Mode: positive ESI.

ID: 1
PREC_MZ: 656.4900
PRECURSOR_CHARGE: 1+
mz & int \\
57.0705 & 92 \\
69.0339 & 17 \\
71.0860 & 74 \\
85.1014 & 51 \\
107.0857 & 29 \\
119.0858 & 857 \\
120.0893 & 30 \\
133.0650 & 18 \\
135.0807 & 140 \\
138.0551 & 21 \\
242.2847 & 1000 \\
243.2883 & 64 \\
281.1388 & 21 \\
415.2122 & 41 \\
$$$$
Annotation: Fragments with one fitting formula: 119.0858 C9H11+, 85.1014 C6H13+, 71.0860 C5H11+, 57.0705 C4H9+. Tentative formulas, best first: C40H66NO6+ (90% of fragment height). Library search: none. Elutes at 291 s.

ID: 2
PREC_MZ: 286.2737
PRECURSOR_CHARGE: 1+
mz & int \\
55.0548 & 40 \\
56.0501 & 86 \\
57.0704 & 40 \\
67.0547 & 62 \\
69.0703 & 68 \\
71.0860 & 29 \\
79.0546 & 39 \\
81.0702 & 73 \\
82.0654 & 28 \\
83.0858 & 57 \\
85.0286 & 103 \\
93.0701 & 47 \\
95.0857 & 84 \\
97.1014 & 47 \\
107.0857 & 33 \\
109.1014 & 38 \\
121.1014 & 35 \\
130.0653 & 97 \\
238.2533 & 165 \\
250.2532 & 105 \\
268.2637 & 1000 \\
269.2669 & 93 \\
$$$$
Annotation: Precursor loses H2O to 268.2637, 2 H2O to 250.2532. C17H36NO2+; most likely C17H35NO2 as [M+H]+. No structure assigned. Likely class: Organooxygen compounds. Confidence 0.96. Elutes at 292 s.

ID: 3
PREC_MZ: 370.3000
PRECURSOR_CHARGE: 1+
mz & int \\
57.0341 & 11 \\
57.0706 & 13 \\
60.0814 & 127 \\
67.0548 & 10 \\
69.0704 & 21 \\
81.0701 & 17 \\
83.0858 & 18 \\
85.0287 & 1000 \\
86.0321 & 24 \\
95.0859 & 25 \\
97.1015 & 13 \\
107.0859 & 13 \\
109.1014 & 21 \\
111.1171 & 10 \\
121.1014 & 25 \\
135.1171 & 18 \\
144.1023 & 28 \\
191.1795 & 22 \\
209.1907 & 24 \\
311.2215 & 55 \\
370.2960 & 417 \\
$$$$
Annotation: Fragments with one fitting formula: 85.0287 C4H5O2+, 60.0814 C3H10N+. Possible markers: 85.0287 (the acylcarnitine marker). No confident formula. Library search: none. Elutes at 292 s.

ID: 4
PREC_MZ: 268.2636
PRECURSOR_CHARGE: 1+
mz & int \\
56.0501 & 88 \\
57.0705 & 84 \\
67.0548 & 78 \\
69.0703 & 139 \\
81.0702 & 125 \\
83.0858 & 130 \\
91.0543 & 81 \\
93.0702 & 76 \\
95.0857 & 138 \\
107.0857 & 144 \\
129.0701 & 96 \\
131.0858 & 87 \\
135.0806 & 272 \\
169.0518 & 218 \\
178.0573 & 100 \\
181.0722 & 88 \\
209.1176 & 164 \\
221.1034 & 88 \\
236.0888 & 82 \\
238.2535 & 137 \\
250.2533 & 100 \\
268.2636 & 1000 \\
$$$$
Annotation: Precursor loses H2O to 250.2533, CH2O to 238.2535. Ion formula C17H34NO+; adduct and structure open. Confidence 0.98. Elutes at 293 s.

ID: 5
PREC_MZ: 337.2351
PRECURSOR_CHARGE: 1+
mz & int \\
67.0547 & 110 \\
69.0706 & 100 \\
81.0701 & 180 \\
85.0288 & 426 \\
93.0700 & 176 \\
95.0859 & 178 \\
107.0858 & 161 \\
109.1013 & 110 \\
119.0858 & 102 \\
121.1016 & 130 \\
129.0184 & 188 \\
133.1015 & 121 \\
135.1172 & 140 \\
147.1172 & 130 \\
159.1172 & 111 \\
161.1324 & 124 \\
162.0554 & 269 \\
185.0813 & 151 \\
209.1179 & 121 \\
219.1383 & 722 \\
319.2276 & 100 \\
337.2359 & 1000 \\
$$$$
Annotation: C18H34NaO4+; most likely C18H34O4 as [M+Na]+. No structure assigned. This scan alone may not settle the call. Confidence 0.87. Elutes at 293 s.

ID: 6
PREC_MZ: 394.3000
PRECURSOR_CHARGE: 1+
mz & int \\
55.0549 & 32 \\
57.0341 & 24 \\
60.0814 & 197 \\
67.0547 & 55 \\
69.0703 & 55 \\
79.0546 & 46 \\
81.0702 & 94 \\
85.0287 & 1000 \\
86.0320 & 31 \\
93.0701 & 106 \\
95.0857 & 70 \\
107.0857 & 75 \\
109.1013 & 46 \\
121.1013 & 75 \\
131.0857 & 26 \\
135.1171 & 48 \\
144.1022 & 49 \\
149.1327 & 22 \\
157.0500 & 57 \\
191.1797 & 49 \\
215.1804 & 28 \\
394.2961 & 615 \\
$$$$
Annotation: Fragments with one fitting formula: 121.1013 C9H13+, 93.0701 C7H9+, 85.0287 C4H5O2+, 81.0702 C6H9+, 60.0814 C3H10N+. Possible markers: 85.0287 (the acylcarnitine marker). No confident formula. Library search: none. Elutes at 294 s.

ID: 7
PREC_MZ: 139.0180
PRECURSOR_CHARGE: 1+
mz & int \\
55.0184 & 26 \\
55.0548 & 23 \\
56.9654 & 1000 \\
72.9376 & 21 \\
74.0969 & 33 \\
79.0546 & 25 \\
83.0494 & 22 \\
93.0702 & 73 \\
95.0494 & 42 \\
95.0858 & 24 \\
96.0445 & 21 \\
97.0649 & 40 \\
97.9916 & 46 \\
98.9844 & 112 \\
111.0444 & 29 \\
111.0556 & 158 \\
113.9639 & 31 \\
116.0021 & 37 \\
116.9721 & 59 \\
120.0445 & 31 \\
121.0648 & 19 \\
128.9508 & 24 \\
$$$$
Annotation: Probably not a sample metabolite as such: calcium adduct ion, CaC4H7N2O+. Confidence 0.79. Elutes at 296 s.

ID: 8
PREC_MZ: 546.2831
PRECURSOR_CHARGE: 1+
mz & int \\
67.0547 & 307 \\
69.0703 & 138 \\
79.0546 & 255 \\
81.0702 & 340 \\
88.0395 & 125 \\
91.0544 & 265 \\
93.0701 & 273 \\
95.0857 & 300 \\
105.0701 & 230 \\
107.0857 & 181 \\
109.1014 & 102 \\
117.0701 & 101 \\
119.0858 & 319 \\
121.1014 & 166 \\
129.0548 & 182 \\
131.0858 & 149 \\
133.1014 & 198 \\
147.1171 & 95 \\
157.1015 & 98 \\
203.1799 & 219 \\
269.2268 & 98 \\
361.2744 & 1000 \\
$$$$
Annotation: Tentatively the lipid LPS 20:4 (C26H44NO9P, [M+H]+). Confidence 0.54. Elutes at 297 s.

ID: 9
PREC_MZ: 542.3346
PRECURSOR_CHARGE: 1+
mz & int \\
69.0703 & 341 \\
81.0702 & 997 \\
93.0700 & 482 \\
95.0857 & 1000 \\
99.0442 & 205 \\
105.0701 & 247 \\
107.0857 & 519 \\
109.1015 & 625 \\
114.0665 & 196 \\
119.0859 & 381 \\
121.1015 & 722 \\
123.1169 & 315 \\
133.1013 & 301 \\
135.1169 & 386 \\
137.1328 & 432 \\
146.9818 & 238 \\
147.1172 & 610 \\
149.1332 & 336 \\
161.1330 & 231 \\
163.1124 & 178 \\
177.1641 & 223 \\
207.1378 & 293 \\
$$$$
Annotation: Fragments with one fitting formula: 147.1172 C11H15+, 121.1015 C9H13+, 109.1015 C8H13+, 95.0857 C7H11+, 81.0702 C6H9+. Tentative formulas, best first: C28H48NO9+ (96% of fragment height). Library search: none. Elutes at 298 s.

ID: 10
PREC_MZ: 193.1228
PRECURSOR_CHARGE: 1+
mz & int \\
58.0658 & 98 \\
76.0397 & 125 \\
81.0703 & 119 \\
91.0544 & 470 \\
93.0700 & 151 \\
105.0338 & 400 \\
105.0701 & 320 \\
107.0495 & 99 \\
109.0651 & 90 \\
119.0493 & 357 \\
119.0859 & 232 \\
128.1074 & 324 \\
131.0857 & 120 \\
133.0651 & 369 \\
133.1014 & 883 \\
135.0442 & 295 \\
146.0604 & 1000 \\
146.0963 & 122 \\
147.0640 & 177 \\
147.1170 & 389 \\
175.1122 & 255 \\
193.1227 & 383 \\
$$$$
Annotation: Precursor loses H2O to 175.1122, CH2O2 to 147.1170, C2H4O2 to 133.1014. Ion formula C12H17O2+; adduct and structure open. Confidence 0.99. Elutes at 299 s.

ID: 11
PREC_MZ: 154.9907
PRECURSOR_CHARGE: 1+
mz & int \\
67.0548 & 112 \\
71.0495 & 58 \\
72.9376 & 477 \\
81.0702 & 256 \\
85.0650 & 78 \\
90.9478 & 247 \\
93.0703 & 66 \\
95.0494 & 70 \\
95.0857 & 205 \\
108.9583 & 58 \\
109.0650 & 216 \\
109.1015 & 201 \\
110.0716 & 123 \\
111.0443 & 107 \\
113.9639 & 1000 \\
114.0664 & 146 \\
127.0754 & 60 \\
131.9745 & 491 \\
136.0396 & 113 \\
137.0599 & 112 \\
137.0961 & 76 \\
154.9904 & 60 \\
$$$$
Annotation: Probably not a sample metabolite as such: iron adduct ion, FeC4H7N2O+. Confidence 0.93. Elutes at 300 s.

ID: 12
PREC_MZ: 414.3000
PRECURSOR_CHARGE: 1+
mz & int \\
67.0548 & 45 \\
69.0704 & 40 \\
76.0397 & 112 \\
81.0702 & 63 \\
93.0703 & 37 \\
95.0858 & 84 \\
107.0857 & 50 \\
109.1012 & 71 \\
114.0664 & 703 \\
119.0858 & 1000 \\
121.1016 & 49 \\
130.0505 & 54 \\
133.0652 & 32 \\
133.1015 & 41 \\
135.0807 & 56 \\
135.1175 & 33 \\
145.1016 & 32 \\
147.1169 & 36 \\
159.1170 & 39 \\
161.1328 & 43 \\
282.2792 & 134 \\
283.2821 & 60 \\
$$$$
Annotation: [M+H-2H2O]+ of C26H43NO5; probably Glycoursodeoxycholic acid, CC(CCC(=O)NCC(=O)O)C1CCC2C3C(O)CC4CC(O)CCC4(C)C3CCC12C or a near isomer. Confidence 0.79. Elutes at 301 s.
Ranked candidates: CC(CCC(=O)NCC(=O)O)C1CCC2C3CC=C4CC(O)CCC4(C)C3CCC12C as [M+H-H2O]+ 0.09; Glycoursodeoxycholic acid, CC(CCC(=O)NCC(=O)O)C1CCC2C3C(O)CC4CC(O)CCC4(C)C3CCC12C as [M+H-2H2O]+ 0.07; Glycohyodeoxycholic acid, CC(CCC(=O)NCC(=O)O)C1CCC2C3CC(O)C4CC(O)CCC4(C)C3CCC12C as [M+H-2H2O]+ 0.04; something else 0.80

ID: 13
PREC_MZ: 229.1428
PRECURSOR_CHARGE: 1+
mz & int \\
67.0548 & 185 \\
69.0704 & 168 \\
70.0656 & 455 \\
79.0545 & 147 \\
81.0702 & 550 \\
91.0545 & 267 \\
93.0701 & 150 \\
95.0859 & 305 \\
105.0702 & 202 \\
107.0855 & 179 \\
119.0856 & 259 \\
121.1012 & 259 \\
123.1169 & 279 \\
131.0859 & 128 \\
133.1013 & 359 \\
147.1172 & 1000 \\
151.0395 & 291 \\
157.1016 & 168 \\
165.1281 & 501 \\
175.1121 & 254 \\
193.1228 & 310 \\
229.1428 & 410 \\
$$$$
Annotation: Precursor loses 2 H2O to 193.1228, 3 H2O to 175.1121. Fragments with one fitting formula: 165.1281 C11H17O+, 123.1169 C9H15+, 95.0859 C7H11+, 81.0702 C6H9+, 70.0656 C4H8N+. Possible markers: 70.0656 (proline immonium). No confident formula. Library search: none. Elutes at 304 s.

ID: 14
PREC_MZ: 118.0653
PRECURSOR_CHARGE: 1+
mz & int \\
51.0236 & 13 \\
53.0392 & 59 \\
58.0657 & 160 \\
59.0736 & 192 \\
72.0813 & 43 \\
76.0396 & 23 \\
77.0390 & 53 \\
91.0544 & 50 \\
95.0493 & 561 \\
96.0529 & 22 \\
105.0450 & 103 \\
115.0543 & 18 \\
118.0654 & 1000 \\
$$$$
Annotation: Fragments: 91.0544 C7H7+, 77.0390 C6H5+, 53.0392 C4H5+. Ion formula C8H8N+; adduct and structure open. Elutes at 305 s.

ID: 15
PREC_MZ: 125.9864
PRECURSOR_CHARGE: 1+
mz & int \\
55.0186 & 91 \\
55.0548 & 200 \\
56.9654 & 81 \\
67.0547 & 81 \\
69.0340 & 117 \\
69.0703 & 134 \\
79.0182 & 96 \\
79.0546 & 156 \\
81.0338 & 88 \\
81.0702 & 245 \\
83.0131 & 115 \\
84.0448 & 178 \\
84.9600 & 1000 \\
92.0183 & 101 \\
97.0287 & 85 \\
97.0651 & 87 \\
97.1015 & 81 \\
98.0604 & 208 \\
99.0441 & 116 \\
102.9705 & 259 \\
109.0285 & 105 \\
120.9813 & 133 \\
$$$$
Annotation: Fragments with one fitting formula: 79.0182 C5H3O+. No confident formula. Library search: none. Elutes at 305 s.

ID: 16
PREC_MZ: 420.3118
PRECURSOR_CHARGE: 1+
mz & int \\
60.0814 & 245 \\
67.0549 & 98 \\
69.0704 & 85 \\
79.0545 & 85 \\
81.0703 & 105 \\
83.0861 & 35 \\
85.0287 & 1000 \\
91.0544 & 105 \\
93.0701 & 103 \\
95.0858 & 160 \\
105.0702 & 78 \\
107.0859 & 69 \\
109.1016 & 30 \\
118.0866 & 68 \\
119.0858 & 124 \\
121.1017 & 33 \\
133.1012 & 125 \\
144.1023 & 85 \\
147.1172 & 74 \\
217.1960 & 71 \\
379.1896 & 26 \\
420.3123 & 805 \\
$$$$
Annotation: Tentatively the lipid CAR 18:4 (C25H41NO4, [M+H]+). Confidence 0.53. Elutes at 305 s.

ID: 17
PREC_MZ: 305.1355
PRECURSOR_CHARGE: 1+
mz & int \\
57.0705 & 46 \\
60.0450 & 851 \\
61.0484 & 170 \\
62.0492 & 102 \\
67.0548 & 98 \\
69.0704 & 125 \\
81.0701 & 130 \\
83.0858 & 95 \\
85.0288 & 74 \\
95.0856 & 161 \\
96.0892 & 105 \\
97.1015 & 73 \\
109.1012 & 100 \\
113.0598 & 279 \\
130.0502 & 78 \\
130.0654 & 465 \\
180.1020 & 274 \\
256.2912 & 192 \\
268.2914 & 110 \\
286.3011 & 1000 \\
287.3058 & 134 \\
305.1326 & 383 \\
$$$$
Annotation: Tentative composition C15H22NaO5+. This ion alone may not settle the call. Some main peaks are unassigned, so the spectrum may be mixed. Elutes at 305 s.

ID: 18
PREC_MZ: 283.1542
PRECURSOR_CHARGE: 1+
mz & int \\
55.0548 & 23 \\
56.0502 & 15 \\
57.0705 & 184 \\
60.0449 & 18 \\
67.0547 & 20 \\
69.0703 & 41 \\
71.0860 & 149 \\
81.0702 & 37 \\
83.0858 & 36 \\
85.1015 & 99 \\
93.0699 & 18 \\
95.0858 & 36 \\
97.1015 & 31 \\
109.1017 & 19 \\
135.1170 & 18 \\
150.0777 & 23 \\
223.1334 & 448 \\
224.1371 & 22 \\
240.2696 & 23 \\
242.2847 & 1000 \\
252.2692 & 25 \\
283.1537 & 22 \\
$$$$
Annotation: Precursor loses C2H4O2 to 223.1334. Tentative composition C15H23O5+. The call may need more than this one scan. Elutes at 306 s.

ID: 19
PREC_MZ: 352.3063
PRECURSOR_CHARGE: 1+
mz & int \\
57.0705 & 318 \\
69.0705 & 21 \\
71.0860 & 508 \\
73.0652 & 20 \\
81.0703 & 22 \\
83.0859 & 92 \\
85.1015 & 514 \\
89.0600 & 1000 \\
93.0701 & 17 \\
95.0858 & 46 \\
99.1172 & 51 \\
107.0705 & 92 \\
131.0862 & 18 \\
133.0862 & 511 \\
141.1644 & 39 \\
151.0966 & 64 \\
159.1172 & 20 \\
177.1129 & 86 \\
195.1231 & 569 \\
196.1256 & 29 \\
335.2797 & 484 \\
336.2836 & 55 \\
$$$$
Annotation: Precursor loses NH3 to 335.2797. [M+NH4]+ of C18H38O5; a weak lead is 2-[2-[2-(2-decoxyethoxy)ethoxy]ethoxy]ethanol, CCCCCCCCCCOCCOCCOCCOCCO or something close to it. Confidence 0.60. Elutes at 306 s.
Ranked candidates for C18H38O5 [M+NH4]+: 2-[2-[2-(2-decoxyethoxy)ethoxy]ethoxy]ethanol, CCCCCCCCCCOCCOCCOCCOCCO 0.60; 2-[2-[2-[2-(8-methylnonoxy)ethoxy]ethoxy]ethoxy]ethanol, CC(C)CCCCCCCOCCOCCOCCOCCO 0.07; something else 0.33

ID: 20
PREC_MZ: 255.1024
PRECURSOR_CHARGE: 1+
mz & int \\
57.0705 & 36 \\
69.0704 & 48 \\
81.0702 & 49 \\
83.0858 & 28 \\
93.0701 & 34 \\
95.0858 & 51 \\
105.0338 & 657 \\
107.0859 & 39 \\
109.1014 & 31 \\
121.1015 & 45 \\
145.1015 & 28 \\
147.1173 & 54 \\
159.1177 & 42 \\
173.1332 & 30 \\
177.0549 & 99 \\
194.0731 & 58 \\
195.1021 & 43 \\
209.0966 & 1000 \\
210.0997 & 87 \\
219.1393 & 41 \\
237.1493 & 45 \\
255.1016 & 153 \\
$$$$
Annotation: Precursor loses CH2O2 to 209.0966. Likely Ketoprofen, CC(C(=O)O)c1cccc(C(=O)c2ccccc2)c1 (C16H14O3, [M+H]+). Confidence 0.72. Elutes at 308 s.
Ranked candidates for C16H14O3 [M+H]+: Ketoprofen, CC(C(=O)O)c1cccc(C(=O)c2ccccc2)c1 0.72; something else 0.28

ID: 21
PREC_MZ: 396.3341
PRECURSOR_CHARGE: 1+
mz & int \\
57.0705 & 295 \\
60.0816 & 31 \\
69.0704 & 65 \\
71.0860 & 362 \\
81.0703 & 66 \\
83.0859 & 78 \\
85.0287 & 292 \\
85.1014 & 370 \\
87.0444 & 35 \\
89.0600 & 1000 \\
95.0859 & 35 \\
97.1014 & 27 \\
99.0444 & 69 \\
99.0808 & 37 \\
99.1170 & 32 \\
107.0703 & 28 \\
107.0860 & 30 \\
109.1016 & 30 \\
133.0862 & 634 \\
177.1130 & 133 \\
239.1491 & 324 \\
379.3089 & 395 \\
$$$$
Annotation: Precursor loses NH3 to 379.3089. Fragments: 133.0862 C6H13O3+, 89.0600 C4H9O2+, 85.1014 C6H13+, 71.0860 C5H11+. [M+NH4]+ of C20H42O6; a weak lead is 2-[2-[2-[2-(2-decoxyethoxy)ethoxy]ethoxy]ethoxy]ethanol, CCCCCCCCCCOCCOCCOCCOCCOCCO or something close to it. Confidence 0.51. Elutes at 309 s.
Ranked candidates for C20H42O6 [M+NH4]+: 2-[2-[2-[2-(2-decoxyethoxy)ethoxy]ethoxy]ethoxy]ethanol, CCCCCCCCCCOCCOCCOCCOCCOCCO 0.51; CCCCC(C)CCCCOCCOCCOCCOCCOCCO 0.06; CCCCCCC(C)CCOCCOCCOCCOCCOCCO 0.05; CC(C)CCCCCCCOCCOCCOCCOCCOCCO 0.04; CCCCCC(C)CCCOCCOCCOCCOCCOCCO 0.04; something else 0.30

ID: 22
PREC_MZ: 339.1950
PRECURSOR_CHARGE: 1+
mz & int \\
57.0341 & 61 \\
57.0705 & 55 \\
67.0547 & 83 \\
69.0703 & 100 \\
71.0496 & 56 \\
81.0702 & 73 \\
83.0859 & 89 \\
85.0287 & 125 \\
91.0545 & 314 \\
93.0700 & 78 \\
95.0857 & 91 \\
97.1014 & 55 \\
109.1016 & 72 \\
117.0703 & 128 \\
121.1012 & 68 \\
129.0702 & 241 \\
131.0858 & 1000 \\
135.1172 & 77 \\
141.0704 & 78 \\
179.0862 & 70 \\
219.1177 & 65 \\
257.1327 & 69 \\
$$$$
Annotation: Peaks explained: 131.0858 C10H11+, 91.0545 C7H7+. C22H27O3+; most likely C22H26O3 as [M+H]+. No structure assigned. Confidence 0.76. Elutes at 309 s.

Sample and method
Source: Homo sapiens
MS platform: Q Exactive
Clinical group: healthy
Material: urine
Extract: methanol
Method: C18 positive ESI, Q Exactive
Study: Amerindians UrbanizationGradient
